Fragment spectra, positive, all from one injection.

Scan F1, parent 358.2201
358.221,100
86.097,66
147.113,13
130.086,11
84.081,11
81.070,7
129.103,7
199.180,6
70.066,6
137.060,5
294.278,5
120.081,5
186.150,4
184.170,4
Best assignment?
Fragments with one fitting formula: 147.113 C6H15N2O2+, 137.060 C8H9O2+, 130.086 C6H12NO2+, 129.103 C6H13N2O+, 120.081 C8H10N+, 86.097 C5H12N+, 84.081 C5H10N+, 81.070 C6H9+. Possible markers: 86.097 (leucine or isoleucine immonium), 84.081 (lysine or pipecolate immonium). It comes off at 206 s.

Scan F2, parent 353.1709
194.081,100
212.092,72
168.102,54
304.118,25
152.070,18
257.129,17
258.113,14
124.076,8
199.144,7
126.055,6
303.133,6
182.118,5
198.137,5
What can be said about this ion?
Tentative composition C17H25N2O6+. It comes off at 168 s.
Assigned peaks: 304.118 = C16H18NO5+ loss of CH7NO | 258.113 = C15H16NO3+ loss of C2H9NO3 | 257.129 = C15H17N2O2+ loss of C2H8O4 | 212.092 = C10H14NO4+ loss of C7H11NO2 | 199.144 = C10H19N2O2+ loss of C7H6O4 | 194.081 = C10H12NO3+ loss of C7H13NO3 | 182.118 = C10H16NO2+ loss of C7H9NO4 | 168.102 = C9H14NO2+ loss of C8H11NO4 | 152.070 = C8H10NO2+ | 126.055 = C6H8NO2+ | 124.076 = C7H10NO+

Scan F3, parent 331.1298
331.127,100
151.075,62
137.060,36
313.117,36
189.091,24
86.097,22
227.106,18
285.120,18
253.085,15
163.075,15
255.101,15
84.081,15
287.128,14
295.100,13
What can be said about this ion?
Tentative composition C17H19N2O5+. A better scan would help confirm this. It comes off at 194 s.
Assigned peaks: 331.127 = C17H19N2O5+ (precursor) | 255.101 = C16H15O3+ loss of CH4N2O2 | 253.085 = C16H13O3+ loss of CH6N2O2 | 227.106 = C15H15O2+ loss of C2H4N2O3 | 189.091 = C12H13O2+ loss of C5H6N2O3 | 163.075 = C10H11O2+ loss of C7H8N2O3 | 151.075 = C9H11O2+ loss of C8H8N2O3 | 137.060 = C8H9O2+ loss of C9H10N2O3 | 86.097 = C5H12N+ | 84.081 = C5H10N+

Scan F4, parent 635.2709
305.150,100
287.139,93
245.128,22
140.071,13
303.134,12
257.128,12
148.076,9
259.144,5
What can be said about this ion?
Tentative composition C33H39N4O9+. Class: Tetrapyrroles and derivatives. It comes off at 216 s.
Assigned peaks: 305.150 = C16H21N2O4+ | 303.134 = C16H19N2O4+ | 287.139 = C16H19N2O3+ | 259.144 = C15H19N2O2+ | 257.128 = C15H17N2O2+ | 245.128 = C14H17N2O2+ | 148.076 = C9H10NO+ | 140.071 = C7H10NO2+

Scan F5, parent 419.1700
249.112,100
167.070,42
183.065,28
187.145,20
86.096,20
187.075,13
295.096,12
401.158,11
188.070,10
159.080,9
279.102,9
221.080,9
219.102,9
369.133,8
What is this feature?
Fragments with one fitting formula: 167.070 C9H11O3+, 86.096 C5H12N+. Possible markers: 86.096 (leucine or isoleucine immonium). It comes off at 186 s.

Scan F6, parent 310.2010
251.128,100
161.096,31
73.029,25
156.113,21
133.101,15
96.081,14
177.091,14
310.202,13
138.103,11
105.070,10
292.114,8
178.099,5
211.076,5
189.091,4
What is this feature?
C17H28NO4+; most likely C17H28NO4 as [M]+. No structure assigned. It comes off at 203 s.
Assigned peaks: 310.202 = C17H28NO4+ (precursor) | 251.128 = C14H19O4+ loss of C3H9N | 177.091 = C11H13O2+ loss of C6H15NO2 | 161.096 = C11H13O+ loss of C6H15NO3 | 133.101 = C10H13+ loss of C7H15NO4 | 105.070 = C8H9+ | 96.081 = C6H10N+ | 73.029 = C3H5O2+

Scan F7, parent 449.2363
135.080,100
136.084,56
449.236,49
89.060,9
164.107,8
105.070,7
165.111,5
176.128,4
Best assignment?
Tentative composition C20H34N4NaO6+. Another ion of the same compound would help confirm this. It comes off at 183 s.
Assigned peaks: 449.236 = C20H34N4NaO6+ (precursor) | 176.128 = C8H18NO3+ | 165.111 = C6H14N4Na+ | 164.107 = C10H14NO+ | 136.084 = C5H11N3Na+ | 135.080 = C9H11O+ | 105.070 = C8H9+ | 89.060 = C4H9O2+

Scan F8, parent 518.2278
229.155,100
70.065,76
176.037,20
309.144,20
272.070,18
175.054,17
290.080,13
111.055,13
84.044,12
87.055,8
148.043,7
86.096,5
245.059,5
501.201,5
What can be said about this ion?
C21H36N5O8S+; most likely C21H35N5O8S as [M+H]+. No structure assigned. It comes off at 155 s.
Assigned peaks: 501.201 = C21H33N4O8S+ loss of NH3 | 309.144 = C15H21N2O5+ | 290.080 = C10H16N3O5S+ | 229.155 = C11H21N2O3+ | 176.037 = C6H10NO3S+ | 148.043 = C5H10NO2S+ | 111.055 = C5H7N2O+ | 87.055 = C3H7N2O+ | 86.096 = C5H12N+ | 84.044 = C4H6NO+ | 70.065 = C4H8N+

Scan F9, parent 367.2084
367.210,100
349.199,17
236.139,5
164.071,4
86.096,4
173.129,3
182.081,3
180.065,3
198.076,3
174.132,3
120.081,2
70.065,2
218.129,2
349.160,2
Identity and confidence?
Mass differences fit H2O to 349.199. Formula candidates: C16H27N6O4+, score 0.74. Top candidate: [M+H]+ of C16H26N6O4. Under C16H27N6O4+: assigned ions: 349.199 C16H25N6O3+, 236.139 C12H18N3O2+, 218.129 C12H16N3O+, 198.076 C9H12NO4+, 182.081 C9H12NO3+, 180.065 C9H10NO3+, 173.129 C8H17N2O2+, 164.071 C9H10NO2+, 120.081 C8H10N+, 86.096 C5H12N+, 70.065 C4H8N+. It comes off at 177 s.

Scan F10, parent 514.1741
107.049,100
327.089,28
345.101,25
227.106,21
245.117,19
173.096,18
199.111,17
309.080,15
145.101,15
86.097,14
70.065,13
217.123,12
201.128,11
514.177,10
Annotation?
Fragments with one fitting formula: 145.101 C11H13+, 107.049 C7H7O+, 86.097 C5H12N+, 70.065 C4H8N+. Formula candidates: C26H29ClN3O6+, score 0.16. It comes off at 180 s.

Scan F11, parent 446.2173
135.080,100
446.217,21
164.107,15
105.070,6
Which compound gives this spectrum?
Tentative composition C24H32NO7+. Another ion of the same compound would help confirm this. It comes off at 184 s.
Assigned peaks: 446.217 = C24H32NO7+ (precursor) | 164.107 = C10H14NO+ | 135.080 = C9H11O+ | 105.070 = C8H9+

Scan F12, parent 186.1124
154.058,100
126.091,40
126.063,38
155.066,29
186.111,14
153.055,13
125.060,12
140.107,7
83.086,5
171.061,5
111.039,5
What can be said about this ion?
The ion is C9H16NO3+. A better scan would help confirm this. Much of the strong signal is not assigned to this ion. It comes off at 161 s.

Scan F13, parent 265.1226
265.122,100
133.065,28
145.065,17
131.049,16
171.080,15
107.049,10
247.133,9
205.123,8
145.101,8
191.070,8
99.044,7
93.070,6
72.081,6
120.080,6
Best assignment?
The ion at 133.065 would be the monomer if this is a proton-bound dimer. Fragments with one fitting formula: 145.101 C11H13+, 120.080 C8H10N+, 107.049 C7H7O+, 99.044 C5H7O2+, 93.070 C7H9+, 72.081 C4H10N+. Possible markers: 120.080 (phenylalanine immonium). It comes off at 222 s.

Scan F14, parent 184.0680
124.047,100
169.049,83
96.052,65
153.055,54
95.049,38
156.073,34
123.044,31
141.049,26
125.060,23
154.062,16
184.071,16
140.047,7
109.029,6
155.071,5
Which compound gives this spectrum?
C9H11O4+; most likely C9H10O4 as [M+H]+. No structure assigned. The selected precursor is its M+1 isotope peak. It comes off at 162 s.

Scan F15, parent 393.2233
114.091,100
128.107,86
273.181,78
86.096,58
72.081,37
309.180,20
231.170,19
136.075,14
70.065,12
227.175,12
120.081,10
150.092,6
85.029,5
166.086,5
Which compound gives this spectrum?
C17H33N2O8+; most likely C17H32N2O8 as [M+H]+. No structure assigned. It comes off at 164 s.
Assigned peaks: 309.180 = C16H25N2O4+ loss of CH8O4 | 273.181 = C13H25N2O4+ loss of C4H8O4 | 231.170 = C11H23N2O3+ loss of C6H10O5 | 227.175 = C12H23N2O2+ loss of C5H10O6 | 166.086 = C9H12NO2+ | 150.092 = C9H12NO+ | 136.075 = C8H10NO+ | 128.107 = C7H14NO+ | 120.081 = C8H10N+ | 114.091 = C6H12NO+ | 86.096 = C5H12N+ | 85.029 = C4H5O2+ | 72.081 = C4H10N+ | 70.065 = C4H8N+

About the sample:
Source given for the study: environmental samples
MS platform: Q Exactive
Study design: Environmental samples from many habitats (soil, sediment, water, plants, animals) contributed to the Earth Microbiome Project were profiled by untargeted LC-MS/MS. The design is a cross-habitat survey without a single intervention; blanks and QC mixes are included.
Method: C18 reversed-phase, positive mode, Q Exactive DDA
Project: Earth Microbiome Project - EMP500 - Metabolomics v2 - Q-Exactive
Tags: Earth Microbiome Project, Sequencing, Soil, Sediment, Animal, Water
